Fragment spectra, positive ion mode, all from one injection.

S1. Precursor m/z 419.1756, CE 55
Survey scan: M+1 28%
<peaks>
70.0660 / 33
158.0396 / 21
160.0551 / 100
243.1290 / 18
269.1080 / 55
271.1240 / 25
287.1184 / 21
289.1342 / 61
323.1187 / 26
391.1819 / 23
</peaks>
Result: Precursor loses CO to 391.1819. Retention time: 4.6 min.

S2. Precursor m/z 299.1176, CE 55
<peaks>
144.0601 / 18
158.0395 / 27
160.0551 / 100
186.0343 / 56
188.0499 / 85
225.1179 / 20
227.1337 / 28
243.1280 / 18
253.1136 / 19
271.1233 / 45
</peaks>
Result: Precursor loses CO to 271.1233. Candidate ion formulas, none certain: C12H19N4O3S+, score 0.19. The spectrum may be mixed. Retention time: 4.6 min.

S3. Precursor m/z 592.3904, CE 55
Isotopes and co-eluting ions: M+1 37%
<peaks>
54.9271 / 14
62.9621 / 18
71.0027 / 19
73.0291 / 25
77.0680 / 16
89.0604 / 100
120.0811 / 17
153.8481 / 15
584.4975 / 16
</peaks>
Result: Small ions: 120.0811 C8H10N+, 89.0604 C4H9O2+, 73.0291 C3H5O2+. Retention time: 4.5 min.

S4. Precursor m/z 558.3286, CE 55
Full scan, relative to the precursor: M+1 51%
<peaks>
70.0659 / 100 C4H8N+
72.0816 / 17 C4H10N+
84.0197 / 4
98.0608 / 8 C5H8NO+
120.8548 / 4
175.8911 / 4
188.1350 / 4
263.1397 / 17 C14H19N2O3+
331.0916 / 5
508.6062 / 5
</peaks>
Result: Likely CC(C)C(N)C(=O)NC(C(=O)N1CCCC1C(=O)N1CCCC1C(=O)NC(Cc1ccccc1)C(=O)O)C(C)C or a close isomer (C29H43N5O6, [M+H]+). Retention time: 4.5 min.
Candidates for C29H43N5O6 [M+H]+, with the chance of each: 0.75 CC(C)C(N)C(=O)NC(C(=O)N1CCCC1C(=O)N1CCCC1C(=O)NC(Cc1ccccc1)C(=O)O)C(C)C; 0.25 none of these

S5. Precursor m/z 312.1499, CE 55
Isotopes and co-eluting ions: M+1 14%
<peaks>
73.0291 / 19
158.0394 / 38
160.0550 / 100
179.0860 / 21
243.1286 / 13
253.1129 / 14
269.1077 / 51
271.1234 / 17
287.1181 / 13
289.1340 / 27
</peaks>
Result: Small ions: 73.0291 C3H5O2+. Retention time: 4.6 min.

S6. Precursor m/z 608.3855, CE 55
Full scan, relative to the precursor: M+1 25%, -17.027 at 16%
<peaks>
80.8674 / 5
87.0446 / 17 C4H7O2+
89.0603 / 100 C4H9O2+ (piece *CCOCCO)
96.8799 / 5
130.0653 / 5
130.0871 / 6
133.0859 / 7 C6H13O3+ (piece *CCOCCOCCO)
159.2085 / 5
304.8783 / 19
425.8820 / 5
</peaks>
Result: Likely HO-PEG13-OH, OCCOCCOCCOCCOCCOCCOCCOCCOCCOCCOCCOCCOCCO (C26H54O14, [M+NH4]+). Retention time: 4.7 min.
Candidates for C26H54O14 [M+NH4]+, with the chance of each: 0.77 HO-PEG13-OH, OCCOCCOCCOCCOCCOCCOCCOCCOCCOCCOCCOCCOCCO; 0.23 none of these

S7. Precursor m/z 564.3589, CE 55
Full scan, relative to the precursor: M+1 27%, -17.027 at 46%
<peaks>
70.0659 / 17
73.0655 / 3
74.0530 / 2
87.0447 / 13 C4H7O2+
89.0603 / 100 C4H9O2+
107.0706 / 3
133.0861 / 11 C6H13O3+
136.0756 / 5
188.0703 / 2
209.0560 / 2
</peaks>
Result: [M+NH4]+ of C24H50O13; best candidate, uncertain: dodecaethylene glycol, OCCOCCOCCOCCOCCOCCOCCOCCOCCOCCOCCOCCO. Retention time: 4.6 min.
Candidates for C24H50O13 [M+NH4]+, with the chance of each: 0.60 dodecaethylene glycol, OCCOCCOCCOCCOCCOCCOCCOCCOCCOCCOCCOCCO; 0.40 none of these

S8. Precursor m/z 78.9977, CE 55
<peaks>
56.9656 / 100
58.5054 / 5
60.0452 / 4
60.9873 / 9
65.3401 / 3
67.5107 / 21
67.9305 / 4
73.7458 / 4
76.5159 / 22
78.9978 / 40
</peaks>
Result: Reads as inorganic or metal-containing ion. The spectrum may be mixed. Retention time: 4.6 min.

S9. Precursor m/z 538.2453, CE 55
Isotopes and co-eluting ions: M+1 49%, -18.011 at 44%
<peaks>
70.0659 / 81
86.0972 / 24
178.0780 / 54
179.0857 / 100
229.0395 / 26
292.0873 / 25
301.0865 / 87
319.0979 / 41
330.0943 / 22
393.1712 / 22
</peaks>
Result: Small ions: 86.0972 C5H12N+, 70.0659 C4H8N+. Retention time: 4.7 min.

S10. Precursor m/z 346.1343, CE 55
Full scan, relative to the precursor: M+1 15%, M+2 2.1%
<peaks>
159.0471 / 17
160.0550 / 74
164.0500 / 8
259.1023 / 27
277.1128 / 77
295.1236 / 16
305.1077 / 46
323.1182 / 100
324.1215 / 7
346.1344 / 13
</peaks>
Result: Unassigned. Retention time: 4.6 min.

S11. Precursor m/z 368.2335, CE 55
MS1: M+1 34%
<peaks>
70.0659 / 7 C4H8N+
72.0816 / 7 C4H10N+
81.0705 / 8 C6H9+
84.0814 / 8 C5H10N+
99.0444 / 7 C5H7O2+
145.0493 / 8
178.0778 / 32 C14H10+•
179.0857 / 100 C14H11+
220.0552 / 7
243.0562 / 7
</peaks>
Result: Ion formula probably C22H30N3O2+. Retention time: 4.6 min.
Candidates for C22H29N3O2 [M+H]+, with the chance of each: 0.10 NCCCCN(CCCN)C(=O)OCC1c2ccccc2-c2ccccc21; 0.09 NCCCNCCCCNC(=O)OCC1c2ccccc2-c2ccccc21 (in silico); 0.04 NCCCCNCCCNC(=O)OCC1c2ccccc2-c2ccccc21 (in silico); 0.77 none of these

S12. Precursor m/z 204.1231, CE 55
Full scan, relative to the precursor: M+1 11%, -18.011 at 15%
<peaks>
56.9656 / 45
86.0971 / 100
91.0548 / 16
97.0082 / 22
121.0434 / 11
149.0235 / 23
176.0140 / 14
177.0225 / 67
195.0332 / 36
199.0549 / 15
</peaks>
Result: Ion formula C9H18NO4+; adduct and structure open. Some main peaks are unassigned, so the spectrum may be mixed. Retention time: 4.5 min.

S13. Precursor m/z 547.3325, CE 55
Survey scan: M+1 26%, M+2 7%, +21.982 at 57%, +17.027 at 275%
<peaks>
70.0658 / 7
71.0204 / 5
71.0738 / 5
74.0107 / 6
87.0446 / 13 C4H7O2+
89.0603 / 100 C4H9O2+
133.0857 / 11 C6H13O3+
213.8114 / 6
217.2198 / 5
304.8669 / 9
</peaks>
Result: Ion formula probably C24H51O13+. Another ion of the same compound would help confirm this. Retention time: 4.6 min.

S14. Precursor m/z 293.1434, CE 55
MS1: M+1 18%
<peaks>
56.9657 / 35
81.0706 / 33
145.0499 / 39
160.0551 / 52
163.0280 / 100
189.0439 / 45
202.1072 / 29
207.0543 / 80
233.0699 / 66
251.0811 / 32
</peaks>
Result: Small ions: 145.0499 C6H9O4+, 81.0706 C6H9+. Retention time: 4.6 min.

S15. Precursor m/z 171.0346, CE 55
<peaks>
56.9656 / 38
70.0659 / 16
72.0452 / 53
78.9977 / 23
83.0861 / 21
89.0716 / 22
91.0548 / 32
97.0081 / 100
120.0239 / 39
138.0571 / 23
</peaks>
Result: Small ions: 91.0548 C7H7+. The spectrum may be mixed. Retention time: 4.5 min.

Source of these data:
Source: Bacteroides fragilis
Acquired on: Thermo Q-Exactive HF
Preparation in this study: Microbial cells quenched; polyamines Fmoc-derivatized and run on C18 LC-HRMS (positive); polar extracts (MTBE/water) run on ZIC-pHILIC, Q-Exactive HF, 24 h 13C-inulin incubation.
Method: Fmoc-derivatization-LC-HRMS
Material: microbial cells
Strain: ATCC 25285
Treatment: 13C-labelled inulin tracer
Time: 24 h
Study: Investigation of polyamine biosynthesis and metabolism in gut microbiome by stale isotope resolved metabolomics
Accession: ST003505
